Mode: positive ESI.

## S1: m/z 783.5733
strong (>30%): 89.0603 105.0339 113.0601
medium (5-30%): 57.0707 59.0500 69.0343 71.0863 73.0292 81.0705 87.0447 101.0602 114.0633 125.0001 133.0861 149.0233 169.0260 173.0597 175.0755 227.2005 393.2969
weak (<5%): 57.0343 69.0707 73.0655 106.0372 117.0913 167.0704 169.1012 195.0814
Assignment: By mass alone: 89.0603 C4H9O2+, 87.0447 C4H7O2+, 81.0705 C6H9+, 73.0292 C3H5O2+, 71.0863 C5H11+, 59.0500 C3H7O+, 57.0707 C4H9+. No formula scored well. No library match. Retention 1585 s.

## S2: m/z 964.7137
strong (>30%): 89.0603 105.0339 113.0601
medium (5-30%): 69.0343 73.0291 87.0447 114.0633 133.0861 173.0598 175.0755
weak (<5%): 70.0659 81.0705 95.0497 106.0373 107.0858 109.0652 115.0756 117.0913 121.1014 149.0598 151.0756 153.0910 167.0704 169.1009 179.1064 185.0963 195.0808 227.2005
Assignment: By mass alone: 89.0603 C4H9O2+, 87.0447 C4H7O2+, 73.0291 C3H5O2+. No formula scored well. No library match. Retention 1586 s.

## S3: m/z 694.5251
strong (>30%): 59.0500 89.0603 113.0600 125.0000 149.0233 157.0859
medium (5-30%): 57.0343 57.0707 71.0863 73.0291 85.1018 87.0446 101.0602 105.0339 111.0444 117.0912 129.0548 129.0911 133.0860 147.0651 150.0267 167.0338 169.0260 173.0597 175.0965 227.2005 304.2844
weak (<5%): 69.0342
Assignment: By mass alone: 89.0603 C4H9O2+, 87.0446 C4H7O2+, 85.1018 C6H13+, 73.0291 C3H5O2+, 71.0863 C5H11+, 59.0500 C3H7O+, 57.0707 C4H9+, 57.0343 C3H5O+. No formula scored well. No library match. Retention 1587 s.

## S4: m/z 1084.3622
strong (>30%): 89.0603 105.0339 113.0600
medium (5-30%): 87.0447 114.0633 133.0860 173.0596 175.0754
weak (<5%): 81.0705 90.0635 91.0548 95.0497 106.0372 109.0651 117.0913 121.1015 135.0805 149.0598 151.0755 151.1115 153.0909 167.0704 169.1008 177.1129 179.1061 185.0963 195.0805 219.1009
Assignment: By mass alone: 89.0603 C4H9O2+, 87.0447 C4H7O2+. No formula scored well. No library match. Retention 1588 s.

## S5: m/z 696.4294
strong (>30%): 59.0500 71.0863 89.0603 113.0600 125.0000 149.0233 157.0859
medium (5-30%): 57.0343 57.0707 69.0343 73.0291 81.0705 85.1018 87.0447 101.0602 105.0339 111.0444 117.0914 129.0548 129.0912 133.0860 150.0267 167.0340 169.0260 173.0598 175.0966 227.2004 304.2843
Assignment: By mass alone: 89.0603 C4H9O2+, 87.0447 C4H7O2+, 85.1018 C6H13+, 81.0705 C6H9+, 73.0291 C3H5O2+, 71.0863 C5H11+, 59.0500 C3H7O+, 57.0707 C4H9+, 57.0343 C3H5O+. No formula scored well. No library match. Retention 1588 s.

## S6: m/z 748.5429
strong (>30%): 89.0603 [C4H9O2+] 113.0600 [C6H9O2+] 227.2005 [C14H27O2+]
medium (5-30%): 57.0707 [C4H9+] 59.0500 [C3H7O+] 71.0863 [C5H11+] 73.0292 [C3H5O2+] 73.0655 [C4H9O+] 85.1018 [C6H13+] 87.0447 [C4H7O2+] 105.0339 [C7H5O+] 117.0914 [C6H13O2+] 133.0860 173.0598 228.2039
weak (<5%): 57.0343 69.0342 [C4H5O+] 69.0707 81.0706 83.0861 90.0636 95.0860 101.0602 103.0759 114.0633 149.0233 177.1124 229.2059
Assignment: C36H78NO14+; most likely C36H74O14 as [M+NH4]+. No structure assigned. Estimated probability 0.71. Retention 1589 s.
Possible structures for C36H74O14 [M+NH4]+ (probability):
  CCCCCCCCCCOCCOCCOCCOCCOCCOCCOCCOCCOCCOCCOCCOCCOCCO (16%)
  other (84%)

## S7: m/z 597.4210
strong (>30%): 89.0603 [C4H9O2+] 227.2004 [C14H27O2+]
medium (5-30%): 57.0707 [C4H9+] 59.0500 [C3H7O+] 87.0446 [C4H7O2+] 113.0600 [C6H9O2+] 133.0861 171.1380 [C10H19O2+] 228.2039
weak (<5%): 57.0343 71.0863 [C5H11+] 73.0291 74.0971 81.0705 85.1018 95.0861 103.0758 105.0339 109.1016 117.0913 149.0235 241.1799
Assignment: Ion formula probably C30H61O11+. Estimated probability 0.68. Retention 1590 s.
Possible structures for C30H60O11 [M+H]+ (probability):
  CCCCCCCCCCCC(=O)OCCOCCOCCOCCOCCOCCOCCOCCOCCO (28%)
  other (72%)

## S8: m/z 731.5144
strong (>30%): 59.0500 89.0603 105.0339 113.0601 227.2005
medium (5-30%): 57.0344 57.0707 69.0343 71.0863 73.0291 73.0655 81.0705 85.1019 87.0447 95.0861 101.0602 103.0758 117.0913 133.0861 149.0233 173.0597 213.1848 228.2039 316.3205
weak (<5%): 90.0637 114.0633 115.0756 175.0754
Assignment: By mass alone: 89.0603 C4H9O2+, 87.0447 C4H7O2+, 85.1019 C6H13+, 81.0705 C6H9+, 73.0291 C3H5O2+, 71.0863 C5H11+, 59.0500 C3H7O+, 57.0707 C4H9+, 57.0344 C3H5O+. No formula scored well. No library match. Retention 1590 s.

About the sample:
Source: Theonella swinhoei
Acquired on: Q Exactive
Strain: yellow chemotype
Data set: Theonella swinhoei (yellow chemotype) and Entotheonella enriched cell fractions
